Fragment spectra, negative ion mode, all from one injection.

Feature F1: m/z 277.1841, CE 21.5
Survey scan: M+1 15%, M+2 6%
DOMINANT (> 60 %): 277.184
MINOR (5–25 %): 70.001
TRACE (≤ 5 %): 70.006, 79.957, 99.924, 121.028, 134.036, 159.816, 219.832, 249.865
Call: Best ion formula, uncertain: C14H29O3S-. A better scan would help confirm this. Eluted at 1.3 min.

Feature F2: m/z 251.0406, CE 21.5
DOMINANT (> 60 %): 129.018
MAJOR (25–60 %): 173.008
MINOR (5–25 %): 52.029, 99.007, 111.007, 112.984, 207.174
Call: Composition C8H11O9-; not identified further. The spectrum may be mixed. Eluted at 1.3 min.

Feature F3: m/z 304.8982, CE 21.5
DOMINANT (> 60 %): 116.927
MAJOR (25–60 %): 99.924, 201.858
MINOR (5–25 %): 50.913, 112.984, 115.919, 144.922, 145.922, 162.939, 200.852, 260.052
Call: Reads as inorganic or metal-containing ion. The spectrum may be mixed. Eluted at 1.4 min.

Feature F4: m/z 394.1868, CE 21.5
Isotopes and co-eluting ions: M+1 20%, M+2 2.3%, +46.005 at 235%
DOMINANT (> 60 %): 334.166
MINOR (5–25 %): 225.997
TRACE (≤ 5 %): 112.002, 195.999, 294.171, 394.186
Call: Best ion formula, uncertain: C20H28NO7-. Eluted at 1.4 min.
Fragment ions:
- 334.166 C18H24NO5-
- 394.186 C20H28NO7- (precursor)

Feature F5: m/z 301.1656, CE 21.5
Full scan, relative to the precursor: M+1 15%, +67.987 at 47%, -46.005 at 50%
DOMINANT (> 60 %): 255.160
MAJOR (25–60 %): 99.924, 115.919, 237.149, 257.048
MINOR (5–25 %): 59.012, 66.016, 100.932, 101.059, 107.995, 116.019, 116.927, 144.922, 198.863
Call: Composition C15H25O6-; not identified further. Much of the strong signal is not assigned to this ion. Eluted at 1.4 min.

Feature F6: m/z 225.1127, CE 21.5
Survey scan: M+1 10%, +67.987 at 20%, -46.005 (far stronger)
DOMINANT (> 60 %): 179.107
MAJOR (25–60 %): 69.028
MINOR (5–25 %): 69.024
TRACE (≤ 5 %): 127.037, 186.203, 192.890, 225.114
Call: Best ion formula, uncertain: C12H17O4-. A better scan would help confirm this. Eluted at 1.4 min.
Fragment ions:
- 179.107 C11H15O2-
- 225.114 C12H17O4- (precursor)

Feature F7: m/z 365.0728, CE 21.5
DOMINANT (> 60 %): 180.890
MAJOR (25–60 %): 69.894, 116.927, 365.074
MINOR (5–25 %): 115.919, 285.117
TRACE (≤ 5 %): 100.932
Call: Reads as inorganic or metal-containing ion. Eluted at 1.4 min.

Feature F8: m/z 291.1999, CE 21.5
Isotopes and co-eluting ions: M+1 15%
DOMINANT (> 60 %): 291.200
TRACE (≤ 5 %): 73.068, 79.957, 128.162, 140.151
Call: Best ion formula, uncertain: C15H31O3S-. A better scan would help confirm this. Eluted at 1.4 min.

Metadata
Organism: Solanum lycopersicum
MS platform: Thermo Q Exactive Plus Orbitrap
Material: roots
Strain: Moneymaker
Method: C30 reversed phase, negative mode
Treatment: hypoxia (48 h waterlogging)
Extract: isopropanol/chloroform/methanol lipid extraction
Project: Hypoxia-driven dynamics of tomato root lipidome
